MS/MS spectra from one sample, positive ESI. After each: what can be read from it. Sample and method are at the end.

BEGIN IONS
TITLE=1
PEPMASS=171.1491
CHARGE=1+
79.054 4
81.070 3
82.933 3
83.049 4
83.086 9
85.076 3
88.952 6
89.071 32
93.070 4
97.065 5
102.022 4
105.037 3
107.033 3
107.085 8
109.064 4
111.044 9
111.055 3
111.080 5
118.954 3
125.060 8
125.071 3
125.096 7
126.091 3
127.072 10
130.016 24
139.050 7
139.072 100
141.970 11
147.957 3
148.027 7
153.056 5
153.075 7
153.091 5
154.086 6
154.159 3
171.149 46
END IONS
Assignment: Composition C9H19N2O+; not identified further. This scan alone may not settle the call. Retention time: 51 s.

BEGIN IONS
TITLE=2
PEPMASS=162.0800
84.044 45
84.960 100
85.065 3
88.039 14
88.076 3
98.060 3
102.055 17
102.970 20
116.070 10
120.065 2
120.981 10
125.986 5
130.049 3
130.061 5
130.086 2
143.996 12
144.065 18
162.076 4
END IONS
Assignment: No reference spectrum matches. No confident formula. Retention time: 52 s.

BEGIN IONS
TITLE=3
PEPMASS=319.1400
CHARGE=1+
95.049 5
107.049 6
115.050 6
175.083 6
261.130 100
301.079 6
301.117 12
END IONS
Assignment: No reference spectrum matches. No confident formula. By mass alone: 115.050 C4H7N2O2+, 95.049 C6H7O+. Retention time: 57 s.

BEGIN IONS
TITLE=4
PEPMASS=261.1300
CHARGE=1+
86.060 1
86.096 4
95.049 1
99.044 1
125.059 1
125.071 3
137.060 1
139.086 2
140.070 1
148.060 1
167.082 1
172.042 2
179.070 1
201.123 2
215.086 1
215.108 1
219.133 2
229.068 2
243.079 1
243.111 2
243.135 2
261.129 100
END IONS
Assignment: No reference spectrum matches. No confident formula. By mass alone: 140.070 C7H10NO2+, 139.086 C7H11N2O+, 125.071 C6H9N2O+, 95.049 C6H7O+. Retention time: 57 s.

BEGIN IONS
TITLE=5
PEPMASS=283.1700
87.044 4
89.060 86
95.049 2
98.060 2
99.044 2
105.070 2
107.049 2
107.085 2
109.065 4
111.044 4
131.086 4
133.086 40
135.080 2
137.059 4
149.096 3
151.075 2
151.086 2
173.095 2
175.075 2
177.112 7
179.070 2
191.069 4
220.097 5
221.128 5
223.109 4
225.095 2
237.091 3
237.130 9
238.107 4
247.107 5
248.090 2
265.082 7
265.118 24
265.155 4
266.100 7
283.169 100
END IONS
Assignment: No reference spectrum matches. No confident formula. By mass alone: 111.044 C6H7O2+, 89.060 C4H9O2+. Retention time: 58 s.

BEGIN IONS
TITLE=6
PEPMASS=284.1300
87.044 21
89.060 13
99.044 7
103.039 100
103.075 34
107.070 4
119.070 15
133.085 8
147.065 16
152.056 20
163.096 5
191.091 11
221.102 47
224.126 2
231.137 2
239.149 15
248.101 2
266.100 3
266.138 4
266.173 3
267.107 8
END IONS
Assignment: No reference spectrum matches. No confident formula. By mass alone: 119.070 C5H11O3+, 103.075 C5H11O2+, 103.039 C4H7O3+, 99.044 C5H7O2+, 89.060 C4H9O2+, 87.044 C4H7O2+. Retention time: 59 s.

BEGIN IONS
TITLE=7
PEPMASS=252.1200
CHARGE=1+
83.049 2 C5H7O+
87.044 1 C4H7O2+
88.076 1 C4H10NO+
101.060 1 C5H9O2+
108.081 1 C7H10N+
111.044 6 C6H7O2+
124.075 12 C7H10NO+
136.062 7
136.075 1 C8H10NO+
148.076 1 C9H10NO+
150.091 1 C9H12NO+
152.070 2 C8H10NO2+
164.107 1 C10H14NO+ (C3H4O3 lost)
166.086 1 C9H12NO2+ (C4H6O2 lost)
174.092 1
176.107 1 C11H14NO+ (C2H4O3 lost)
177.115 1
178.085 1 C10H12NO2+ (C3H6O2 lost)
180.103 1
188.071 1 C11H10NO2+ (C2H8O2 lost)
188.106 2
190.086 1 C11H12NO2+ (C2H6O2 lost)
190.123 1 C12H16NO+ (CH2O3 lost)
192.101 3 C11H14NO2+ (C2H4O2 lost)
192.137 1
193.097 1
194.081 1 C10H12NO3+ (C3H6O lost)
206.080 1 C11H12NO3+ (C2H6O lost)
206.117 2 C12H16NO2+ (CH2O2 lost)
207.113 1
216.102 3 C13H14NO2+ (2 H2O lost)
234.076 4
234.112 18 C13H16NO3+ (H2O lost)
234.147 2
235.108 1
252.124 100 C13H18NO4+ precursor
END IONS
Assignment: Best ion formula, uncertain: C13H18NO4+. Retention time: 61 s.

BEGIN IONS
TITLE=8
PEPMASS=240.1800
87.044 4 C4H7O2+
89.060 53 C4H9O2+
90.063 6
99.044 7 C5H7O2+
103.039 73 C4H7O3+
103.075 2
107.070 6 C4H11O3+
121.049 5 C4H9O4+
133.086 31
134.088 3
136.075 3
147.065 3
151.096 6 C6H15O4+ (C4H11NO lost)
152.070 3
165.076 10
166.086 3
176.069 3
177.075 7
177.112 7 C8H17O4+ (C2H9NO lost)
178.086 3
180.101 4
180.137 5
182.081 6
182.118 4
182.153 3
194.081 6
194.115 5
195.122 100 C8H19O5+ (C2H7N lost)
204.065 5
204.101 8
212.165 3
222.040 3
222.076 14
222.111 14
222.147 13
223.107 3
END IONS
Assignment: C10H26NO5+; most likely C10H22O5 as [M+NH4]+. No structure assigned. Class: Organooxygen compounds. Retention time: 65 s.
Ranked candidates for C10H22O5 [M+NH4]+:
3,6,9,12-Tetraoxatetradecan-1-ol, CCOCCOCCOCCOCCO 43%
none of these 57%

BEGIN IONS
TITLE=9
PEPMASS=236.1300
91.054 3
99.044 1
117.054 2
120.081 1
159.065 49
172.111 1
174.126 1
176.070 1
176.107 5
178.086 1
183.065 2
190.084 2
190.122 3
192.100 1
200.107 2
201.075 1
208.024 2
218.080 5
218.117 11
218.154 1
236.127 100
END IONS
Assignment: C13H18NO3+; most likely C13H17NO3 as [M+H]+. No structure assigned. Retention time: 66 s.

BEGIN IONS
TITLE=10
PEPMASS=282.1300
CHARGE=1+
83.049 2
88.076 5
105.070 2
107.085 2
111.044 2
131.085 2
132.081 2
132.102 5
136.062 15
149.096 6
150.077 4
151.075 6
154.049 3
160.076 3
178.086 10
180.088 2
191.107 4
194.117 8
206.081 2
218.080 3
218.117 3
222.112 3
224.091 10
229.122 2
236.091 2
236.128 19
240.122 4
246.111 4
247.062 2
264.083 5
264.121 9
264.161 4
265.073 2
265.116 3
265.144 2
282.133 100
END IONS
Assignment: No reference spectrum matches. No confident formula. By mass alone: 150.077 C6H8N5+, 136.062 C5H6N5+, 132.102 C6H14NO2+, 132.081 C9H10N+, 131.085 C10H11+, 111.044 C6H7O2+, 107.085 C8H11+, 105.070 C8H9+, 88.076 C4H10NO+, 83.049 C5H7O+. Retention time: 71 s.

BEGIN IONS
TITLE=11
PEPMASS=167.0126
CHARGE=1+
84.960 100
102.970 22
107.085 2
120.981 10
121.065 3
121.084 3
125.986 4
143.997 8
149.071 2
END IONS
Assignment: Reads as inorganic or metal-containing ion. Retention time: 72 s.

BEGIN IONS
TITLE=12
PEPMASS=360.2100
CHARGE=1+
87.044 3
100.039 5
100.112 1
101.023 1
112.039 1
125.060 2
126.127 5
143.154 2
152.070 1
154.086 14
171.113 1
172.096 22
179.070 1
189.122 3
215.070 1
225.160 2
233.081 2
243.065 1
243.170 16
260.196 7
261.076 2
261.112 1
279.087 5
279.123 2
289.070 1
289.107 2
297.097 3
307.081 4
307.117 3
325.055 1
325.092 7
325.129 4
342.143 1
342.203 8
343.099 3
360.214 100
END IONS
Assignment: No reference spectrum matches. No confident formula. By mass alone: 154.086 C8H12NO2+, 143.154 C8H19N2+, 126.127 C8H16N+, 125.060 C7H9O2+, 112.039 C5H6NO2+, 100.112 C6H14N+, 100.039 C4H6NO2+, 87.044 C4H7O2+. Retention time: 73 s.

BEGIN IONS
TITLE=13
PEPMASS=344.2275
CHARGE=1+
87.044 9 C4H7O2+
89.060 100 C4H9O2+
100.112 7
133.086 71
177.112 18 C8H17O4+
201.091 4
217.086 3
219.101 3
221.080 3
235.096 3
239.149 3
245.080 5
249.074 3
263.091 7
273.075 5
280.081 3
281.103 5
283.175 4
291.085 10
291.121 5
308.078 4
309.097 14
309.131 4
326.087 3
327.108 7
327.200 42 C14H31O8+ (NH3 lost)
END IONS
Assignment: [M+NH4]+ of C14H30O8; probably heptaethylene glycol, OCCOCCOCCOCCOCCOCCOCCO or a near isomer. Retention time: 75 s.
Ranked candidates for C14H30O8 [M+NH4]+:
heptaethylene glycol, OCCOCCOCCOCCOCCOCCOCCO 14%
none of these 86%

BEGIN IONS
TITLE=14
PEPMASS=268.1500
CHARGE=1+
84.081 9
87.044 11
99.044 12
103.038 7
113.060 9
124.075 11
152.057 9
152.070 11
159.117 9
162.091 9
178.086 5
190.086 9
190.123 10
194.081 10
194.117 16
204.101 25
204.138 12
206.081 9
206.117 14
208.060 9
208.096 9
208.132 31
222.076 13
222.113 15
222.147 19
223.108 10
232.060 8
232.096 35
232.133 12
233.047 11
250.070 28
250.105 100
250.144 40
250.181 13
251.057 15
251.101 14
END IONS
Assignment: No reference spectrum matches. No confident formula. By mass alone: 103.038 C4H7O3+, 99.044 C5H7O2+, 87.044 C4H7O2+, 84.081 C5H10N+. Retention time: 80 s.

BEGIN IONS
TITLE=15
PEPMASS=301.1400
89.060 10 C4H9O2+
90.063 5
95.049 3 C6H7O+
96.044 3 C5H6NO+
121.065 2 C8H9O+
133.086 6
134.089 4
137.059 3 C8H9O2+
149.060 3 C9H9O2+
151.075 2 C9H11O2+
154.050 3 C7H8NO3+
167.070 11 C9H11O3+
177.054 7 C10H9O3+
177.091 1
178.116 2
191.070 3 C11H11O3+
193.097 3 C10H13N2O2+
209.081 4 C11H13O4+ (C2H8N2O2 lost)
213.087 39 C9H13N2O4+ (C4H8O2 lost)
219.065 3 C12H11O4+ (CH10N2O2 lost)
219.101 2
237.088 2
241.118 2 C11H17N2O4+ (C2H4O2 lost)
242.125 17 C11H18N2O4+•
253.118 2 C12H17N2O4+ (CH4O2 lost)
257.077 4 C10H13N2O6+ (C3H8 lost)
265.071 2
265.118 3 C13H17N2O4+ (2 H2O lost)
266.105 2
283.080 3
283.130 4
283.169 3
284.114 3
284.178 10
286.116 7 C12H18N2O6+•
301.140 100 C13H21N2O6+ precursor
END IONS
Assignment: C13H21N2O6+; most likely C13H20N2O6 as [M+H]+. No structure assigned. Retention time: 81 s.

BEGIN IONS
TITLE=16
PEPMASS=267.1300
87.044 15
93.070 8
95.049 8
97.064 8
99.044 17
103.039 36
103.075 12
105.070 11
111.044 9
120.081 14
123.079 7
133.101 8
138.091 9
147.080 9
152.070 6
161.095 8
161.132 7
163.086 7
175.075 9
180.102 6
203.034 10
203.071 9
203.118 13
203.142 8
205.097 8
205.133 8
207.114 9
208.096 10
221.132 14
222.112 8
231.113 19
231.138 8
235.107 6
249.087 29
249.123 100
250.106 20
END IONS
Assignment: Reads as calcium adduct ion (CaC10H27O3S+). Retention time: 81 s.
